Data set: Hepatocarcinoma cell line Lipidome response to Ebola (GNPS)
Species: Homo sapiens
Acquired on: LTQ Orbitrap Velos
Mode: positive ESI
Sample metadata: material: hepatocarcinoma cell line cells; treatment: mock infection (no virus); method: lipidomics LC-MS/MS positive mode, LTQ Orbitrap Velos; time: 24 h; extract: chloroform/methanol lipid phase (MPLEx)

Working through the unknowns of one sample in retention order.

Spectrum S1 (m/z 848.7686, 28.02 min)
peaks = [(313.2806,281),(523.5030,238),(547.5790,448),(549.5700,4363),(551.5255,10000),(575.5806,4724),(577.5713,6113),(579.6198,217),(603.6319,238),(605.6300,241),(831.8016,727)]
Tentative composition C53H102NO6+.

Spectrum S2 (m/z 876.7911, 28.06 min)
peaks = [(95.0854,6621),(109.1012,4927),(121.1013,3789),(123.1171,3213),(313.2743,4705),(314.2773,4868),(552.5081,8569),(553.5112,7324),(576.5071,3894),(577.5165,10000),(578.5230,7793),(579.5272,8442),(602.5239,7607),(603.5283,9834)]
Tentative composition C55H104NO6+. What was isolated is the M+2 isotope of that ion.

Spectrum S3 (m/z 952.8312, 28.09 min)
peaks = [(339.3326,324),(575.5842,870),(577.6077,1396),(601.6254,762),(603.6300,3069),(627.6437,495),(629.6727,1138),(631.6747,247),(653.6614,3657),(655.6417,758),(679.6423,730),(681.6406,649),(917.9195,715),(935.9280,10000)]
Tentative composition C61H110NO6+. A better scan would help confirm this. Much of the strong signal is not assigned to this ion.

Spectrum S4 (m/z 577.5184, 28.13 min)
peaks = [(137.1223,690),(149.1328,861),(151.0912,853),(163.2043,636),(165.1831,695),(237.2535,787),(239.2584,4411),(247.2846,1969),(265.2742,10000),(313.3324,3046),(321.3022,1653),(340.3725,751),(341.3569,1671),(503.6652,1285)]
Tentative composition C37H69O4+.

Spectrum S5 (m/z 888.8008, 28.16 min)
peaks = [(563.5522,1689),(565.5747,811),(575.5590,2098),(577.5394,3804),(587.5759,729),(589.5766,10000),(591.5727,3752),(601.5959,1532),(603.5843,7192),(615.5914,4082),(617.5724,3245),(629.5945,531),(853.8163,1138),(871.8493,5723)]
Tentative composition C56H106NO6+.

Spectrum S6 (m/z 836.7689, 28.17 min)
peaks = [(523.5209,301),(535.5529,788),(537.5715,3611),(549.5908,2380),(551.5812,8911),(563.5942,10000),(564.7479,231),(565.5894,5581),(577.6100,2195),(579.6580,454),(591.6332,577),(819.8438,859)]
Ion formula C52H102NO6+; adduct and structure open. A better scan would help confirm this.

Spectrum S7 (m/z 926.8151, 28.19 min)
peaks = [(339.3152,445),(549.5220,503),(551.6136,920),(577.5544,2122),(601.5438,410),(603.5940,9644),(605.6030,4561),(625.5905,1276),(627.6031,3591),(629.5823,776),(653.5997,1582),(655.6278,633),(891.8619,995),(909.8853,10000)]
Tentative composition C59H108NO6+. Confidence 0.70.

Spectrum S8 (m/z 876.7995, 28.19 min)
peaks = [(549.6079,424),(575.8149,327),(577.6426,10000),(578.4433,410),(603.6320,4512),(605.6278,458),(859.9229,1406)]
Ion formula C55H106NO6+; adduct and structure open. A better scan would help confirm this. Much of the strong signal is not assigned to this ion.

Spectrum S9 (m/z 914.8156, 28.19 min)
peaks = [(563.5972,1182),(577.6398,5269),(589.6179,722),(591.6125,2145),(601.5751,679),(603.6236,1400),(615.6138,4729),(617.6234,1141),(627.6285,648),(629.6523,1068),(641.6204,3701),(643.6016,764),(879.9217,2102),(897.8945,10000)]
Tentative composition C58H108NO6+.

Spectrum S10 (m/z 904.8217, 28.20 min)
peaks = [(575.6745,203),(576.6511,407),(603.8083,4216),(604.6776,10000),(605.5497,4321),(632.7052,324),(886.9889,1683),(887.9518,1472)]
Tentative composition C57H108NO6+. What was isolated is the M+2 isotope of that ion. Confidence 0.89.

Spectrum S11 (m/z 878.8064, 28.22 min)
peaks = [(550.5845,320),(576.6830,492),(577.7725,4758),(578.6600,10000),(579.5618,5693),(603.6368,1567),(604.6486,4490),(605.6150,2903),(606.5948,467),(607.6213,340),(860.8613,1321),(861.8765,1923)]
Tentative composition C55H106NO6+. What was isolated is the M+2 isotope of that ion.

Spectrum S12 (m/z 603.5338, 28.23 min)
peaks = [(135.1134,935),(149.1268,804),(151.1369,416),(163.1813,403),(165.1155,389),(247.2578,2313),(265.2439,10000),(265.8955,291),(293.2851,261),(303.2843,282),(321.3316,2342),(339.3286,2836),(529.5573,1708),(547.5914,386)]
Tentative composition C39H71O4+.

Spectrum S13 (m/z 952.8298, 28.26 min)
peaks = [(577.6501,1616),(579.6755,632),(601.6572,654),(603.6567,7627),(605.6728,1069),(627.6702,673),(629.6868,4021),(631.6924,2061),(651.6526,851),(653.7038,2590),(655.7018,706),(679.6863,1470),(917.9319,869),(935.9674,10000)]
Tentative composition C61H110NO6+.

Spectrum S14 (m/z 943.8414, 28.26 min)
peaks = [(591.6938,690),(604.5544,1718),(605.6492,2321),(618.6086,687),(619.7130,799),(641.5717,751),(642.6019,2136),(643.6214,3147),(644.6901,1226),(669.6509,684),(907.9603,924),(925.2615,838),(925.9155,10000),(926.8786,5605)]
Tentative composition C59H111N2O6+. This ion alone may not settle the call. Much of the strong signal is not assigned to this ion.

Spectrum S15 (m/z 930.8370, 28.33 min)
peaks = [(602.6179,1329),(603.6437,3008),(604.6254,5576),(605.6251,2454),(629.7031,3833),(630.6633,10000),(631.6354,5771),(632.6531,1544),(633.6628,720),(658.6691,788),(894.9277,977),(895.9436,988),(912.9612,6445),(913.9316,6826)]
Tentative composition C59H110NO6+. What was isolated is the M+2 isotope of that ion.
